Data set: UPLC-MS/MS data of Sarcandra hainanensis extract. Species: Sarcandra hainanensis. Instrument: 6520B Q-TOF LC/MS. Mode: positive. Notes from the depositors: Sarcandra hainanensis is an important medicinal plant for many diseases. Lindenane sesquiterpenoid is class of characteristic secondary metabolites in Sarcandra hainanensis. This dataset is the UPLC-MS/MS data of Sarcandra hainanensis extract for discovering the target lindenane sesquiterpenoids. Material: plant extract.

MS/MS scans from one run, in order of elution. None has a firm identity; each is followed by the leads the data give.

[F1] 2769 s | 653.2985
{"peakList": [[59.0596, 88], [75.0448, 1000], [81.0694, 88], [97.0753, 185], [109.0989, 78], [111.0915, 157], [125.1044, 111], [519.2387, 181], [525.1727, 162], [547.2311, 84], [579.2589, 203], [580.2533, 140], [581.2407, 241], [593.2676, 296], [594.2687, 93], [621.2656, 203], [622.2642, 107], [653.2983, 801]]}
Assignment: Tentative composition C37H41N4O7+. The call may need more than this one scan.
Peak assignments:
- 653.2983: precursor
- 621.2656: C36H37N4O6+ loss of CH4O
- 581.2407: C33H33N4O6+ loss of C4H8O
- 580.2533: C35H36N2O6+•
- 579.2589: C34H35N4O5+ loss of C3H6O2
- 547.2311: C33H31N4O4+
- 525.1727: C29H25N4O6+
- 111.0915: C6H11N2+
- 97.0753: C5H9N2+
- 81.0694: C6H9+
- 75.0448: C3H7O2+
- 59.0596: C2H7N2+
Structure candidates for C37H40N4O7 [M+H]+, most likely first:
- C=Cc1c2[nH]c(c1C)C=C1N=C(C(=C(O)C(=O)OC)C3=NC(=CC4=NC(=C2)C(C)=C4CC)C(C)=C3C(=O)OC)C(CCC(=O)OC)C1C: 0.08
- C=Cc1c(C)c2cc3nc(c4c5nc(cc6[nH]c(cc1[nH]2)c(C)c6CC)C(C)=C5C(=O)OC4(OC)C(=O)OC)C(CCC(=O)OC)C3C: 0.05
- C=CC1=C(C)C2=NC1=Cc1[nH]c(c(CC)c1C)C=C1N=C(C(C(=O)OC)=C1C)C(C(=O)OC)=C1N=C(C2=CO)C(C)C1CCC(=O)OC: 0.04
- none of these: 0.83

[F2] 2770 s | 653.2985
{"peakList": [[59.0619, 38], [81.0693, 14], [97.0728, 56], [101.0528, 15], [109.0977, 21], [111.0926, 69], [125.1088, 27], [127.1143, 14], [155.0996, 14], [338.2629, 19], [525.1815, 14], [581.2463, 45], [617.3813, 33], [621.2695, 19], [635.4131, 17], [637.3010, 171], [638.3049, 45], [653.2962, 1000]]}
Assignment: Precursor loses CH4O to 621.2695. Fragments with one fitting formula: 81.0693 C6H9+.

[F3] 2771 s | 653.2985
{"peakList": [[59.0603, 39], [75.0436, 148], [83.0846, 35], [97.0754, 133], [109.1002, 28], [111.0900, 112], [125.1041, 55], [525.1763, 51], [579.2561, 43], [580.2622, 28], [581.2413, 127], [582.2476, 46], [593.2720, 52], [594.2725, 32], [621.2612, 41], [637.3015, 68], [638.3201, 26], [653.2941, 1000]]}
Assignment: Ranked ion formulas (unconfirmed): C40H42N2NaO5+ (96% of fragment height). Fragments with one fitting formula: 109.1002 C8H13+, 97.0754 C5H9N2+, 83.0846 C6H11+, 75.0436 C3H7O2+, 59.0603 C2H7N2+.

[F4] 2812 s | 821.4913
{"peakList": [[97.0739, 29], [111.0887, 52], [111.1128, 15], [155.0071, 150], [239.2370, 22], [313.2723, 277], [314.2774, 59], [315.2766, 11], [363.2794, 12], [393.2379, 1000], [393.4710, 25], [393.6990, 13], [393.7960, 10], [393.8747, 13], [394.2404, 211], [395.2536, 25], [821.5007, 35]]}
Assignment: Tentative composition C38H79O14P2+.
Peak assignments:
- 313.2723: C19H37O3+

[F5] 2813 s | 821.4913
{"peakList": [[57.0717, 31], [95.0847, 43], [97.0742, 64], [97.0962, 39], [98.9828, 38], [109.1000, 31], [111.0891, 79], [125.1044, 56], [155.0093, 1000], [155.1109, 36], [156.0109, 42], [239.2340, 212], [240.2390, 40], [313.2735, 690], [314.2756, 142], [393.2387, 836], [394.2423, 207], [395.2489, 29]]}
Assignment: Tentative composition C38H79O14P2+.
Peak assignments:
- 313.2735: C19H37O3+
- 239.2340: C16H31O+
- 155.0093: C3H8O5P+
- 95.0847: C7H11+

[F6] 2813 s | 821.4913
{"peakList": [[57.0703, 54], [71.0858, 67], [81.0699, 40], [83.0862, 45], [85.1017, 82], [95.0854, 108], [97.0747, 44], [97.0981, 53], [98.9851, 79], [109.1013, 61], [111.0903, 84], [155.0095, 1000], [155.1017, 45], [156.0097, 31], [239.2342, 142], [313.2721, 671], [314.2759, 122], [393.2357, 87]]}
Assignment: Tentative composition C38H79O14P2+.
Peak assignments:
- 393.2357: C19H38O6P+
- 313.2721: C19H37O3+
- 239.2342: C16H31O+
- 155.0095: C3H8O5P+
- 109.1013: C8H13+
- 95.0854: C7H11+
- 85.1017: C6H13+
- 83.0862: C6H11+
- 81.0699: C6H9+
- 71.0858: C5H11+
- 57.0703: C4H9+

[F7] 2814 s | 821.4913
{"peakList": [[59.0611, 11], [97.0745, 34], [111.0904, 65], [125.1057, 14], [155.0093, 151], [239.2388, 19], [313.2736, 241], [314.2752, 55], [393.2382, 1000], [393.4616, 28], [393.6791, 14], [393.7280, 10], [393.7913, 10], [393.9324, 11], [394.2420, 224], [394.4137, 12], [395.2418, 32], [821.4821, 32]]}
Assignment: Tentative composition C38H79O14P2+.
Peak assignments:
- 821.4821: precursor
- 313.2736: C19H37O3+
- 155.0093: C3H8O5P+

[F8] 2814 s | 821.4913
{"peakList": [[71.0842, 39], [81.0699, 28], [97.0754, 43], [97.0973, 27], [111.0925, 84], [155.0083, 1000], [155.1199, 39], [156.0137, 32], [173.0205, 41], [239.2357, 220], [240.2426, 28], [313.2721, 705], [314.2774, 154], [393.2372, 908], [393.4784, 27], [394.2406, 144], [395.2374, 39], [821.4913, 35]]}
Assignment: Tentative composition C38H79O14P2+.
Peak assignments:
- 821.4913: precursor
- 393.2372: C19H38O6P+
- 313.2721: C19H37O3+
- 239.2357: C16H31O+
- 173.0205: C3H10O6P+

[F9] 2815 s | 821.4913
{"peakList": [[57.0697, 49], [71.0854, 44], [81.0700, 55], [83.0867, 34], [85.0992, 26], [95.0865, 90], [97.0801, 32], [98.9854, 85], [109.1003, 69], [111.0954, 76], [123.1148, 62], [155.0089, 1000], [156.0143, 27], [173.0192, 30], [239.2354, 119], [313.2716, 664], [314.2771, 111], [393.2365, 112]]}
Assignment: Tentative composition C38H79O14P2+.
Peak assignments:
- 393.2365: C19H38O6P+
- 313.2716: C19H37O3+
- 239.2354: C16H31O+
- 155.0089: C3H8O5P+
- 109.1003: C8H13+
- 81.0700: C6H9+
- 71.0854: C5H11+
- 57.0697: C4H9+

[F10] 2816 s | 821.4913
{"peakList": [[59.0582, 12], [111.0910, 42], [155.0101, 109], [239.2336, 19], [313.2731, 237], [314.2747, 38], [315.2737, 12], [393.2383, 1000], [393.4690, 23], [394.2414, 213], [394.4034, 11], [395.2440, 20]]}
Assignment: Tentative composition C38H79O14P2+.
Peak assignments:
- 313.2731: C19H37O3+
- 155.0101: C3H8O5P+

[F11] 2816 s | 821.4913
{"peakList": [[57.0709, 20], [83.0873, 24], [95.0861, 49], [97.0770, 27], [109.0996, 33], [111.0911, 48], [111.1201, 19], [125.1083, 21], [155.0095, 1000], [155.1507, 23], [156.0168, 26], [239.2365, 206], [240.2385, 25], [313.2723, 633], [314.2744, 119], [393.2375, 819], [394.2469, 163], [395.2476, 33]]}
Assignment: Tentative composition C38H79O14P2+.
Peak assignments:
- 313.2723: C19H37O3+
- 239.2365: C16H31O+
- 155.0095: C3H8O5P+
- 95.0861: C7H11+

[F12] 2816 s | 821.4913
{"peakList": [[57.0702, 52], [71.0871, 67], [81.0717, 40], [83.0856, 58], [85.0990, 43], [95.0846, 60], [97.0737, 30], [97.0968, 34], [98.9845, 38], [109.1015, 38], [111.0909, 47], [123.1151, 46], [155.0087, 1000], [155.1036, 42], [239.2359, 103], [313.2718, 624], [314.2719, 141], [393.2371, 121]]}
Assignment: Tentative composition C38H79O14P2+.
Peak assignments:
- 393.2371: C19H38O6P+
- 313.2718: C19H37O3+
- 239.2359: C16H31O+
- 155.0087: C3H8O5P+
- 123.1151: C9H15+
- 95.0846: C7H11+
- 83.0856: C6H11+
- 57.0702: C4H9+

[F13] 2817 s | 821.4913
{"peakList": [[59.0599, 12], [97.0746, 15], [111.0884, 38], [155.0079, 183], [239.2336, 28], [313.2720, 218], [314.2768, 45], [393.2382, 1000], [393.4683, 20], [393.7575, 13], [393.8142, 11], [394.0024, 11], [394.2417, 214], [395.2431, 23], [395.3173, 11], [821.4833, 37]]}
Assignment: Tentative composition C38H79O14P2+.
Peak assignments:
- 821.4833: precursor
- 313.2720: C19H37O3+

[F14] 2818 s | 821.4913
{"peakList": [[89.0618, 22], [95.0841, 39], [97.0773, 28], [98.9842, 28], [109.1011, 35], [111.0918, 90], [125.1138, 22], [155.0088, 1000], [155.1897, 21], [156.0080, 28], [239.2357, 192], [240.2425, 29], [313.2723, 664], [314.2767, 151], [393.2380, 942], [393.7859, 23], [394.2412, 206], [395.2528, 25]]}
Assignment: Tentative composition C38H79O14P2+.
Peak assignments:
- 313.2723: C19H37O3+
- 239.2357: C16H31O+
- 155.0088: C3H8O5P+

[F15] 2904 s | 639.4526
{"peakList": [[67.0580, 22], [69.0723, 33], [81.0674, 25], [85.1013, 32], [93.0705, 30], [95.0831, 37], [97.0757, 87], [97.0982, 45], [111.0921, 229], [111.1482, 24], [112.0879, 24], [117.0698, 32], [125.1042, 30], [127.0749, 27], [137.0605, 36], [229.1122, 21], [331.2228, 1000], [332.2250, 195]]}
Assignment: Fragments with one fitting formula: 111.0921 C6H11N2+, 97.0757 C5H9N2+.

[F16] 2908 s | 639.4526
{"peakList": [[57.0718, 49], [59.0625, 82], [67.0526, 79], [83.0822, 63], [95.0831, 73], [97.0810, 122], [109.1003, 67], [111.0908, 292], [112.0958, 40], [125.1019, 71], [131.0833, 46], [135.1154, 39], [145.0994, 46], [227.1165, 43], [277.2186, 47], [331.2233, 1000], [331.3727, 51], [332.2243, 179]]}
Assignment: Fragments with one fitting formula: 111.0908 C6H11N2+, 109.1003 C8H13+.

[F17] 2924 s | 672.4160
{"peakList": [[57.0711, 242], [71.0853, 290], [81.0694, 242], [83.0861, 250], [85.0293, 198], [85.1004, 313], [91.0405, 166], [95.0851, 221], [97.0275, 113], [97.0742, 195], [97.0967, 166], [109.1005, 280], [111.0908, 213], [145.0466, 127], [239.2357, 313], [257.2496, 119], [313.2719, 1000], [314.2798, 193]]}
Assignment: Tentative composition C31H62NO14+.
Peak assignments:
- 313.2719: C19H37O3+
- 239.2357: C16H31O+
- 109.1005: C8H13+
- 97.0275: C5H5O2+
- 95.0851: C7H11+
- 85.1004: C6H13+
- 83.0861: C6H11+
- 81.0694: C6H9+
- 71.0853: C5H11+

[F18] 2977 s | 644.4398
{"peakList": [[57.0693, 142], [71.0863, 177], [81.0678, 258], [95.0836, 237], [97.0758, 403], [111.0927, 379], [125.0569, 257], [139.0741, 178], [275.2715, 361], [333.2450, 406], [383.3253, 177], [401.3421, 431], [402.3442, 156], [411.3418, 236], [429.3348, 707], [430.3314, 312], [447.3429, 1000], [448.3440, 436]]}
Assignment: Fragments with one fitting formula: 97.0758 C5H9N2+, 71.0863 C5H11+, 57.0693 C4H9+.

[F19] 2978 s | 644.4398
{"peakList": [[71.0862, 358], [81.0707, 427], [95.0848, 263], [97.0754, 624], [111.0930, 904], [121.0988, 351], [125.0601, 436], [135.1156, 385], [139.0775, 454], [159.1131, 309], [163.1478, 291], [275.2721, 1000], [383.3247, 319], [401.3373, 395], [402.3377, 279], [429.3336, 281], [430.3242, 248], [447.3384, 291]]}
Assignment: Fragments with one fitting formula: 163.1478 C12H19+, 125.0601 C7H9O2+, 97.0754 C5H9N2+, 95.0848 C7H11+, 81.0707 C6H9+, 71.0862 C5H11+.

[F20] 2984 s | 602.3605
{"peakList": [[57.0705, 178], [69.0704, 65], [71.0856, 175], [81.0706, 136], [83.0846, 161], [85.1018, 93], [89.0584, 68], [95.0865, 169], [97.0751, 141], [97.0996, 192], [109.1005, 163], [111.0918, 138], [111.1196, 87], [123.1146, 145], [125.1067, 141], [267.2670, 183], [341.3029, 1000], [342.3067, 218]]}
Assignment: Fragments with one fitting formula: 125.1067 C7H13N2+, 111.0918 C6H11N2+, 109.1005 C8H13+, 97.0996 C7H13+, 97.0751 C5H9N2+, 89.0584 C4H9O2+, 85.1018 C6H13+, 83.0846 C6H11+, 81.0706 C6H9+, 71.0856 C5H11+, 69.0704 C5H9+, 57.0705 C4H9+.

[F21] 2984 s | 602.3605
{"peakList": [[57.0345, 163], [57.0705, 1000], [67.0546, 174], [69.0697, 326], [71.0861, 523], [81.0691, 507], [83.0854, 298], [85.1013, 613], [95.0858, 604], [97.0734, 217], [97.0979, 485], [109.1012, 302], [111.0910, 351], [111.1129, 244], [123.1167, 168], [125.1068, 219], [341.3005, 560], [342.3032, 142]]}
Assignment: Fragments with one fitting formula: 125.1068 C7H13N2+, 123.1167 C9H15+, 111.0910 C6H11N2+, 109.1012 C8H13+, 95.0858 C7H11+, 85.1013 C6H13+, 83.0854 C6H11+, 81.0691 C6H9+, 71.0861 C5H11+, 69.0697 C5H9+, 67.0546 C5H7+, 57.0705 C4H9+, 57.0345 C3H5O+.
